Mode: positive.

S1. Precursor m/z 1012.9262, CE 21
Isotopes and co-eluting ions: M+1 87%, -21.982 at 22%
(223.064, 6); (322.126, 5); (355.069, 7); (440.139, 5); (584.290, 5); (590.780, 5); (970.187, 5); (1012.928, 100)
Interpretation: Best ion formula, uncertain: C65H122NO6+. This scan alone may not settle the call. RT = 759 s

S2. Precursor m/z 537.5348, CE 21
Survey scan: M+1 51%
(76.084, 2); (127.019, 2); (281.295, 29) (C18H37N2+); (282.279, 52) (C18H36NO+); (299.306, 44) (C18H39N2O+); (300.064, 2); (321.318, 2); (376.274, 2); (391.254, 3); (466.989, 3); (537.534, 100) (C34H69N2O2+ (precursor))
Interpretation: Likely N-[2-(hexadecanoylamino)ethyl]hexadecanamide, CCCCCCCCCCCCCCCC(=O)NCCNC(=O)CCCCCCCCCCCCCCC or a close isomer (C34H68N2O2, [M+H]+). RT = 759 s.
Structure candidates for C34H68N2O2 [M+H]+, most likely first: 0.72 N-[2-(hexadecanoylamino)ethyl]hexadecanamide, CCCCCCCCCCCCCCCC(=O)NCCNC(=O)CCCCCCCCCCCCCCC; 0.04 2-hexyl-N-[2-(2-hexyldecanoylamino)ethyl]decanamide, CCCCCCCCC(CCCCCC)C(=O)NCCNC(=O)C(CCCCCC)CCCCCCCC; 0.24 not listed

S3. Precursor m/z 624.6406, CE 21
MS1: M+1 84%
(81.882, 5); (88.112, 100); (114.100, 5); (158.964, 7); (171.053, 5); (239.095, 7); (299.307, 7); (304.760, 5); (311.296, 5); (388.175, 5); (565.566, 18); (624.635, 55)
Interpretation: Losses from the precursor: C3H9N to 565.566. No confident formula. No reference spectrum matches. RT = 759 s

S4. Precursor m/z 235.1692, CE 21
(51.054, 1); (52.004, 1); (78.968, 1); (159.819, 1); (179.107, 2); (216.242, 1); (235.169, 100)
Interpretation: Best ion formula, uncertain: C15H23O2+. RT = 759 s

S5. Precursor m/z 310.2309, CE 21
(125.107, 25) (C7H13N2+ (C10H19NS lost)); (138.079, 1); (207.186, 46) (C13H23N2+ (C4H9NS lost)); (310.231, 100) (C17H32N3S+ (precursor))
Interpretation: Best ion formula, uncertain: C17H32N3S+. This scan alone may not settle the call. RT = 759 s.
Structure candidates for C17H31N3S [M+H]+, most likely first: 0.10 N,N'-dicyclohexylthiomorpholine-4-carboximidamide, C1CCC(N=C(NC2CCCCC2)N2CCSCC2)CC1; 0.90 not listed

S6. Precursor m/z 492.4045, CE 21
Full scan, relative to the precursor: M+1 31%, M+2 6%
(85.101, 7) (C6H13+); (102.128, 100) (C6H16N+); (492.404, 9) (C30H54NO4+ (precursor))
Interpretation: [M+H]+ of C30H53NO4; best candidate, uncertain: CCCCCCNC(=O)CCC(C)C1CCC2C3C(O)CC4CC(O)CCC4(C)C3CC(O)C12C. RT = 760 s.
Structure candidates for C30H53NO4 [M+H]+, most likely first: 0.51 CCCCCCNC(=O)CCC(C)C1CCC2C3C(O)CC4CC(O)CCC4(C)C3CC(O)C12C; 0.04 CCCCCCNC(=O)CCC(C)C1CCC2C3C(O)C(O)C4CC(O)CCC4(C)C3CCC12C (in silico); 0.45 not listed

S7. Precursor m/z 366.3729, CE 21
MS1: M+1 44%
(118.009, 1); (134.015, 1); (177.789, 1); (284.295, 9) (C18H38NO+ (C6H10 lost)); (329.863, 1); (363.186, 1); (366.373, 100) (C24H48NO+ (precursor))
Interpretation: Best ion formula, uncertain: C24H48NO+. RT = 760 s.
Structure candidates for C24H47NO [M+H]+, most likely first: 0.12 N-cyclohexyloctadecanamide, CCCCCCCCCCCCCCCCCC(=O)NC1CCCCC1; 0.88 not listed

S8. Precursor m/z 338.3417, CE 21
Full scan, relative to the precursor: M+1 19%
(57.070, 1) (C4H9+); (83.085, 1) (C6H11+); (256.263, 8) (C16H34NO+ (C6H10 lost)); (303.304, 1) (C22H39+ (H2O + NH3 lost)); (321.315, 2) (C22H41O+ (NH3 lost)); (338.342, 100) (C22H44NO+ (precursor))
Interpretation: Ion C22H44NO+, likely [M+H]+ of C22H43NO; structure open. RT = 761 s.
Structure candidates for C22H43NO [M+H]+, most likely first: 0.11 N-cyclohexylhexadecanamide, CCCCCCCCCCCCCCCC(=O)NC1CCCCC1; 0.89 not listed

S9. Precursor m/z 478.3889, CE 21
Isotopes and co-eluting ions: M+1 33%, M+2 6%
(71.086, 5) (C5H11+); (84.060, 2); (88.112, 100) (C5H14N+); (171.064, 2); (271.333, 2); (284.235, 2); (307.970, 2); (352.913, 2); (382.238, 2); (462.463, 3); (478.389, 4) (C29H52NO4+ (precursor))
Interpretation: Best ion formula, uncertain: C29H52NO4+. RT = 762 s

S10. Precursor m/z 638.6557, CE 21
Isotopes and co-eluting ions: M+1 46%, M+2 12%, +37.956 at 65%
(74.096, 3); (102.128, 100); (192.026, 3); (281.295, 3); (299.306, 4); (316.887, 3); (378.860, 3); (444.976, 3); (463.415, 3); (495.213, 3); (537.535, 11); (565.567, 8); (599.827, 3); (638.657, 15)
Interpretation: Ranked ion formulas (unconfirmed): C40H84N3O2+ (64% of fragment height). Under C40H84N3O2+: assigned ions: 565.567 C36H73N2O2+, 537.535 C34H69N2O2+, 299.306 C18H39N2O+, 102.128 C6H16N+. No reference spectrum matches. RT = 762 s

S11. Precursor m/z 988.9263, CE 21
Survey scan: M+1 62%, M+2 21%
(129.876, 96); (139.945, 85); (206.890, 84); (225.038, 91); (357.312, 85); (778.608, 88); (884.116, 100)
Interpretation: Best ion formula, uncertain: C63H122NO6+. Much of the strong signal is not assigned to this ion. RT = 762 s

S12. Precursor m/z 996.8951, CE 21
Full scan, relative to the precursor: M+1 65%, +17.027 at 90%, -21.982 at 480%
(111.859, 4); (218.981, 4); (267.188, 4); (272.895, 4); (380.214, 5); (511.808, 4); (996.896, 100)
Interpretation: Best ion formula, uncertain: C62H119NNaO6+. This ion alone may not settle the call. RT = 762 s

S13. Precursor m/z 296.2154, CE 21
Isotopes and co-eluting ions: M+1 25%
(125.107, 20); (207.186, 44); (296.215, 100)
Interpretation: Ranked ion formulas (unconfirmed): C16H30N3S+ (78% of fragment height). The first would be C16H29N3S as [M+H]+. Under C16H30N3S+: main product ions: 207.186 C13H23N2+, 125.107 C7H13N2+. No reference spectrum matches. RT = 763 s

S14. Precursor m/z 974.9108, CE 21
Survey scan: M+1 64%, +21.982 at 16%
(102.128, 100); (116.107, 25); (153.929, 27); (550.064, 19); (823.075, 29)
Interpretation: Best ion formula, uncertain: C62H120NO6+. RT = 763 s

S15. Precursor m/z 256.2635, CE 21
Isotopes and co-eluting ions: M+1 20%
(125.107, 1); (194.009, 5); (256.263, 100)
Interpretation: Composition C16H34NO+; not identified further. Possibly formed in the source. RT = 764 s

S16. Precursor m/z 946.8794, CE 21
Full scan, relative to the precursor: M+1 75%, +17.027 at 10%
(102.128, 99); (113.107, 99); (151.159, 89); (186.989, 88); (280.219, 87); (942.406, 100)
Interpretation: Best ion formula, uncertain: C60H116NO6+. This scan alone may not settle the call. Much of the strong signal is not assigned to this ion. RT = 764 s

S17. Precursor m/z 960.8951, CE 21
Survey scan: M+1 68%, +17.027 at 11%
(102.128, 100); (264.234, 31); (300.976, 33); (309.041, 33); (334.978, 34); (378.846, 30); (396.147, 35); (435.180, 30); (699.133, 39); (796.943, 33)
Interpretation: Best ion formula, uncertain: C61H118NO6+. RT = 765 s

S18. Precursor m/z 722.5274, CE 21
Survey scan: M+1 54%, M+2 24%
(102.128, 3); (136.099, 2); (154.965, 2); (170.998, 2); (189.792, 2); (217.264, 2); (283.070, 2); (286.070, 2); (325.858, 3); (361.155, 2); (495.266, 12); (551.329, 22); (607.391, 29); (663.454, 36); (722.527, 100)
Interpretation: Losses from the precursor: C3H9N to 663.454. No confident formula. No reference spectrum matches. RT = 765 s

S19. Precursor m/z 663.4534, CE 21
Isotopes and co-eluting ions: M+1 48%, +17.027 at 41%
(439.203, 6) (C26H32O4P+); (495.266, 53) (C30H40O4P+ (C12H24 lost)); (496.268, 2); (551.328, 57) (C34H48O4P+ (C8H16 lost)); (552.330, 2); (607.391, 45) (C38H56O4P+ (C4H8 lost)); (608.395, 2); (663.453, 100) (C42H64O4P+ (precursor))
Interpretation: [M+H]+ of C42H63O4P, probably Tris(2,4-di-tert-butylphenyl)phosphate, CC(C)(C)c1ccc(OP(=O)(Oc2ccc(C(C)(C)C)cc2C(C)(C)C)Oc2ccc(C(C)(C)C)cc2C(C)(C)C)c(C(C)(C)C)c1. RT = 766 s.
Structure candidates for C42H63O4P [M+H]+, most likely first: 0.81 Tris(2,4-di-tert-butylphenyl)phosphate, CC(C)(C)c1ccc(OP(=O)(Oc2ccc(C(C)(C)C)cc2C(C)(C)C)Oc2ccc(C(C)(C)C)cc2C(C)(C)C)c(C(C)(C)C)c1; 0.19 not listed

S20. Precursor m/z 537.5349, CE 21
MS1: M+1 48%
(141.898, 2); (180.974, 2); (281.295, 34) (C18H37N2+); (282.279, 47) (C18H36NO+); (299.306, 47) (C18H39N2O+); (300.063, 2); (532.550, 2); (537.534, 100) (C34H69N2O2+ (precursor))
Interpretation: Likely N-[2-(hexadecanoylamino)ethyl]hexadecanamide, CCCCCCCCCCCCCCCC(=O)NCCNC(=O)CCCCCCCCCCCCCCC or a close isomer (C34H68N2O2, [M+H]+). RT = 768 s.
Structure candidates for C34H68N2O2 [M+H]+, most likely first: 0.72 N-[2-(hexadecanoylamino)ethyl]hexadecanamide, CCCCCCCCCCCCCCCC(=O)NCCNC(=O)CCCCCCCCCCCCCCC; 0.04 2-hexyl-N-[2-(2-hexyldecanoylamino)ethyl]decanamide, CCCCCCCCC(CCCCCC)C(=O)NCCNC(=O)C(CCCCCC)CCCCCCCC; 0.24 not listed

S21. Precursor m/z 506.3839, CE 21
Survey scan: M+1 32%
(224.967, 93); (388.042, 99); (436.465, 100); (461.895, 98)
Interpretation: Best ion formula, uncertain: C30H52NO5+. Much of the strong signal is not assigned to this ion. RT = 769 s

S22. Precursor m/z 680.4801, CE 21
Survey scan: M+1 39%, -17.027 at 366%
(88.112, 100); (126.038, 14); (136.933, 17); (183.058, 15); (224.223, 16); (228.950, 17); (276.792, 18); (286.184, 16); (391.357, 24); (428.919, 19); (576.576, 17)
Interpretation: Composition C42H67NO4P+; not identified further. This ion alone may not settle the call. RT = 769 s

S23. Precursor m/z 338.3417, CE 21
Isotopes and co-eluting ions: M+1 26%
(65.952, 1); (73.879, 1); (97.101, 1) (C7H13+); (256.263, 7) (C16H34NO+ (C6H10 lost)); (303.304, 1) (C22H39+ (H2O + NH3 lost)); (321.315, 1) (C22H41O+ (NH3 lost)); (338.342, 100) (C22H44NO+ (precursor))
Interpretation: Ion C22H44NO+, likely [M+H]+ of C22H43NO; structure open. RT = 769 s.
Structure candidates for C22H43NO [M+H]+, most likely first: 0.11 N-cyclohexylhexadecanamide, CCCCCCCCCCCCCCCC(=O)NC1CCCCC1; 0.89 not listed

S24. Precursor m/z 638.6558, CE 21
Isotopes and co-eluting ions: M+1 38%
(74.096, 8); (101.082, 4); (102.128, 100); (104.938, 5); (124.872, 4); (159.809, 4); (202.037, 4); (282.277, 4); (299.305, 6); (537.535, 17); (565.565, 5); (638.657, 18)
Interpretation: Ranked ion formulas (unconfirmed): C40H84N3O2+ (64% of fragment height). Under C40H84N3O2+: peaks explained: 565.565 C36H73N2O2+, 537.535 C34H69N2O2+, 299.305 C18H39N2O+, 102.128 C6H16N+, 74.096 C4H12N+. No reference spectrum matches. RT = 771 s

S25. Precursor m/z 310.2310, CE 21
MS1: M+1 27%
(75.965, 2); (119.834, 2); (125.107, 30) (C7H13N2+ (C10H19NS lost)); (200.145, 2); (207.186, 53) (C13H23N2+ (C4H9NS lost)); (226.030, 2); (310.231, 100) (C17H32N3S+ (precursor))
Interpretation: [M+H]+ of C17H31N3S; best candidate, uncertain: N,N'-dicyclohexylthiomorpholine-4-carboximidamide, C1CCC(N=C(NC2CCCCC2)N2CCSCC2)CC1. This scan alone may not settle the call. RT = 771 s.
Structure candidates for C17H31N3S [M+H]+, most likely first: 0.52 N,N'-dicyclohexylthiomorpholine-4-carboximidamide, C1CCC(N=C(NC2CCCCC2)N2CCSCC2)CC1; 0.48 not listed

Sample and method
Organism: Homo sapiens; human cytomegalovirus
Mass spectrometer: Thermo Orbitrap Exploris 240
Study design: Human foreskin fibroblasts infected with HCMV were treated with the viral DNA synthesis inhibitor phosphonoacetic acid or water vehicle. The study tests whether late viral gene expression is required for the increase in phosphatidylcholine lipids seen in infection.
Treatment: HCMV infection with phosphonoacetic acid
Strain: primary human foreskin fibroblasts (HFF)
Method: positive mode, reversed phase C18
Dose: 100 ug/mL
Material: cultured primary fibroblast cells
Time: 72 hours post infection
Dataset: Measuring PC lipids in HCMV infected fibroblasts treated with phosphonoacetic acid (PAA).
